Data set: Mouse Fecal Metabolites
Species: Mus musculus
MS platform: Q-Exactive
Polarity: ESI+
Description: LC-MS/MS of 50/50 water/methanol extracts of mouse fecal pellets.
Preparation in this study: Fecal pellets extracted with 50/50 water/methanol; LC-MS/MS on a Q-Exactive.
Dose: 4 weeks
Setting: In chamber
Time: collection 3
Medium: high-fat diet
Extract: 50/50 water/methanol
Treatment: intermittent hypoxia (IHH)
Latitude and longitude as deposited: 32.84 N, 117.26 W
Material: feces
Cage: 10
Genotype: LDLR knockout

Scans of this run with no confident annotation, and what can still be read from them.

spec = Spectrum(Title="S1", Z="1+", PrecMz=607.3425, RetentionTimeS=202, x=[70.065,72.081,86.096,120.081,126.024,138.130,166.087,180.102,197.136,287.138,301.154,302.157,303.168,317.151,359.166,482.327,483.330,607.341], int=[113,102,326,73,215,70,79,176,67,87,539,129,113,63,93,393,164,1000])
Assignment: Fragments with one fitting formula: 120.081 C8H10N+, 86.096 C5H12N+, 72.081 C4H10N+, 70.065 C4H8N+. No formula scored well. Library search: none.

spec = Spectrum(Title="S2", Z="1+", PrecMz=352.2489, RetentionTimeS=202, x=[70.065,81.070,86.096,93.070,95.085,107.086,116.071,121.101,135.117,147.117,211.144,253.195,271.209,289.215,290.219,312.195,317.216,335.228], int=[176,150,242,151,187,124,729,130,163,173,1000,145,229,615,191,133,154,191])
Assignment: Tentative composition C20H34NO4+.
Annotated peaks: 289.215 C19H29O2+ loss of CH5NO2; 253.195 C19H25+ loss of CH9NO4; 147.117 C11H15+; 135.117 C10H15+; 121.101 C9H13+; 107.086 C8H11+; 95.085 C7H11+; 93.070 C7H9+; 81.070 C6H9+

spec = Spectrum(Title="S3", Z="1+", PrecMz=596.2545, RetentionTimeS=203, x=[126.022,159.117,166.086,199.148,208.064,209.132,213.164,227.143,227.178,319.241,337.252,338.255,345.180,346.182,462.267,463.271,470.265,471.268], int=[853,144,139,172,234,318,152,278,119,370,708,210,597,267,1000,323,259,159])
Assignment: Tentative composition C26H46NO10S2+.
Annotated peaks: 462.267 C22H40NO9+; 337.252 C24H33O+; 319.241 C24H31+; 227.178 C17H23+; 227.143 C16H19O+; 213.164 C16H21+; 209.132 C16H17+; 208.064 C7H14NO4S+; 199.148 C15H19+; 166.086 C9H12NO2+; 159.117 C12H15+; 126.022 C2H8NO3S+
Ranked candidates for C26H45NO10S2 [M+H]+: 3-Sulfocholyltaurine, CC(CCC(=O)NCCS(=O)(=O)O)C1CCC2C3C(O)CC4CC(OS(=O)(=O)O)CCC4(C)C3CC(O)C12C (0.35); other (0.65)

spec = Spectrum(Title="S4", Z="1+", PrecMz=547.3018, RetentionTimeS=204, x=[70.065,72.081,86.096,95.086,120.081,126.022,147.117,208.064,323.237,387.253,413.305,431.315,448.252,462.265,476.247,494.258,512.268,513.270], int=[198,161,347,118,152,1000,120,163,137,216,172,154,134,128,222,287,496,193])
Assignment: Likely formula C26H43NO8S ([M+NH4]+, ion C26H47N2O8S+).
Annotated peaks: 512.268 C26H42NO7S+ loss of H2O + NH3; 494.258 C26H40NO6S+ loss of 2 H2O + NH3; 476.247 C26H38NO5S+ loss of H9NO3; 448.252 C25H38NO4S+ loss of CH9NO4; 387.253 C24H35O4+; 208.064 C7H14NO4S+; 147.117 C11H15+; 126.022 C2H8NO3S+; 120.081 C8H10N+; 95.086 C7H11+; 86.096 C5H12N+; 72.081 C4H10N+; 70.065 C4H8N+

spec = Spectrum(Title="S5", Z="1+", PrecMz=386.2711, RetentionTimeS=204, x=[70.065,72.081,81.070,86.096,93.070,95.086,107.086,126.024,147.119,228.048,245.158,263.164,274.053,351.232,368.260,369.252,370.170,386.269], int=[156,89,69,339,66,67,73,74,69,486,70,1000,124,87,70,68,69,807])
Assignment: Tentative composition C24H36NO3+. This scan alone may not settle the call.
Annotated peaks: 386.269 precursor; 368.260 C24H34NO2+ loss of H2O; 351.232 C24H31O2+ loss of H2O + NH3; 263.164 C16H23O3+; 107.086 C8H11+; 95.086 C7H11+; 93.070 C7H9+; 86.096 C5H12N+; 81.070 C6H9+; 72.081 C4H10N+; 70.065 C4H8N+

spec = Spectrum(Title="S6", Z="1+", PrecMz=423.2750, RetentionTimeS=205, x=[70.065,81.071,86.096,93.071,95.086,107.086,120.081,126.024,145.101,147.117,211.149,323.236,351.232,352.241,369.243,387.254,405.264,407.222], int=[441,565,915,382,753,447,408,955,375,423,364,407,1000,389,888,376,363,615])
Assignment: Losses from the precursor: H2O to 405.264, 2 H2O to 387.254, 3 H2O to 369.243. Fragments with one fitting formula: 147.117 C11H15+, 145.101 C11H13+, 120.081 C8H10N+, 107.086 C8H11+, 95.086 C7H11+, 93.071 C7H9+, 86.096 C5H12N+, 81.071 C6H9+, 70.065 C4H8N+. No formula scored well. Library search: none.

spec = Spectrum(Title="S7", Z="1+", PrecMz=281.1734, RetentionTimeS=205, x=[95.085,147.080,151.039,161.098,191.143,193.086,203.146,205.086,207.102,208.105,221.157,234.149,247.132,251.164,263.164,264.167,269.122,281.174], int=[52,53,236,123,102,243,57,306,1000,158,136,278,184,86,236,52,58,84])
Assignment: Likely formula C16H24O4 ([M+H]+, ion C16H25O4+).
Annotated peaks: 281.174 precursor; 263.164 C16H23O3+ loss of H2O; 251.164 C15H23O3+ loss of CH2O; 247.132 C15H19O3+ loss of CH6O; 207.102 C12H15O3+ loss of C4H10O; 193.086 C11H13O3+ loss of C5H12O; 191.143 C13H19O+ loss of C3H6O3; 151.039 C8H7O3+; 147.080 C10H11O+; 95.085 C7H11+

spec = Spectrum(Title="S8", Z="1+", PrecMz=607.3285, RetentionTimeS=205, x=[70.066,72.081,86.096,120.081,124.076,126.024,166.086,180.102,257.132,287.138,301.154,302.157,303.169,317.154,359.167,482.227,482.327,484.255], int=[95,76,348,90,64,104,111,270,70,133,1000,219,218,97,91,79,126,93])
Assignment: Fragments with one fitting formula: 120.081 C8H10N+, 86.096 C5H12N+, 72.081 C4H10N+, 70.066 C4H8N+. No formula scored well. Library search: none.

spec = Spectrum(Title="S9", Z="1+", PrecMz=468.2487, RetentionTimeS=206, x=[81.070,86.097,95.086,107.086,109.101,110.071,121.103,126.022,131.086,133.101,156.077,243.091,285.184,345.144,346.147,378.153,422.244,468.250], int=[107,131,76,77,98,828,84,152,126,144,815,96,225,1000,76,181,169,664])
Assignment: Tentative composition C26H34N3O5+.
Annotated peaks: 468.250 precursor; 422.244 C25H32N3O3+ loss of CH2O2; 345.144 C18H21N2O5+; 285.184 C19H25O2+; 243.091 C17H11N2+; 156.077 C6H10N3O2+; 133.101 C10H13+; 131.086 C10H11+; 110.071 C5H8N3+; 109.101 C8H13+; 107.086 C8H11+; 95.086 C7H11+; 86.097 C5H12N+; 81.070 C6H9+

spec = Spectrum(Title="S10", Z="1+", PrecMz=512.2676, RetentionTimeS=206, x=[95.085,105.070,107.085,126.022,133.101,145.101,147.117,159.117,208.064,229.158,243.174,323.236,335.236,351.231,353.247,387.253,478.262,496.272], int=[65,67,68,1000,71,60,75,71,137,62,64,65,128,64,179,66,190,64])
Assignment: Likely formula C26H41NO7S ([M+H]+, ion C26H42NO7S+). Likely class: Steroids and steroid derivatives.
Annotated peaks: 387.253 C24H35O4+; 353.247 C24H33O2+; 351.231 C24H31O2+; 335.236 C24H31O+; 323.236 C23H31O+; 243.174 C17H23O+; 229.158 C16H21O+; 208.064 C7H14NO4S+; 159.117 C12H15+; 147.117 C11H15+; 145.101 C11H13+; 133.101 C10H13+; 126.022 C2H8NO3S+; 107.085 C8H11+; 105.070 C8H9+; 95.085 C7H11+

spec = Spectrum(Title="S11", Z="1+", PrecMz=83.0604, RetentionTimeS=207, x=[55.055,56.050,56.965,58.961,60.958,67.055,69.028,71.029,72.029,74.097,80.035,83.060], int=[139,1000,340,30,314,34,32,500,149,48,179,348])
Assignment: Ion formula C4H7N2+; adduct and structure open. This scan alone may not settle the call.

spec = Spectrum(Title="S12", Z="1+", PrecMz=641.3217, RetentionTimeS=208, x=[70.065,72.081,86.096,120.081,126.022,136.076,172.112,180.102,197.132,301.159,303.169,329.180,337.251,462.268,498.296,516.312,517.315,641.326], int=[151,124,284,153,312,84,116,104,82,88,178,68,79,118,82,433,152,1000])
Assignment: Fragments with one fitting formula: 172.112 C12H14N+, 120.081 C8H10N+, 86.096 C5H12N+, 72.081 C4H10N+, 70.065 C4H8N+. No formula scored well. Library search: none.

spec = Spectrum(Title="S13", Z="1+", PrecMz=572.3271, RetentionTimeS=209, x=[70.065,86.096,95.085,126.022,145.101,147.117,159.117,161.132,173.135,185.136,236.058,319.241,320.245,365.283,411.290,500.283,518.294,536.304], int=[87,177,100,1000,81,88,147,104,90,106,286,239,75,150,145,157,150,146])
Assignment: Likely formula C29H49NO8S ([M+H]+, ion C29H50NO8S+). Likely class: Steroids and steroid derivatives.
Annotated peaks: 536.304 C29H46NO6S+ loss of 2 H2O; 518.294 C29H44NO5S+ loss of 3 H2O; 500.283 C29H42NO4S+ loss of H8O4; 365.283 C26H37O+; 236.058 C8H14NO5S+; 185.136 C11H21S+; 173.135 C10H21S+; 161.132 C12H17+; 159.117 C12H15+; 147.117 C11H15+; 145.101 C11H13+; 126.022 C2H8NO3S+; 95.085 C7H11+; 86.096 C5H12N+; 70.065 C4H8N+

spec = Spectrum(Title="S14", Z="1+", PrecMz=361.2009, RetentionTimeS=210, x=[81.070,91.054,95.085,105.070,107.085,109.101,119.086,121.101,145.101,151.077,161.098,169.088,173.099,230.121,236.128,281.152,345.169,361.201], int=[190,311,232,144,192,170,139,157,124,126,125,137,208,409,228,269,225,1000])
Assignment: Fragments with one fitting formula: 145.101 C11H13+, 121.101 C9H13+, 119.086 C9H11+, 109.101 C8H13+, 107.085 C8H11+, 105.070 C8H9+, 95.085 C7H11+, 91.054 C7H7+, 81.070 C6H9+. No formula scored well. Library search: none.

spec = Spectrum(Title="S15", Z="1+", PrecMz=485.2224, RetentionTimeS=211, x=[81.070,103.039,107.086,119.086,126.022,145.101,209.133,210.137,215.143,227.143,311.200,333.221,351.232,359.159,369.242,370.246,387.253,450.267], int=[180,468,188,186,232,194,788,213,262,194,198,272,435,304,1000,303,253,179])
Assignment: Fragments with one fitting formula: 145.101 C11H13+, 119.086 C9H11+, 107.086 C8H11+, 103.039 C4H7O3+, 81.070 C6H9+. No formula scored well. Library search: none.
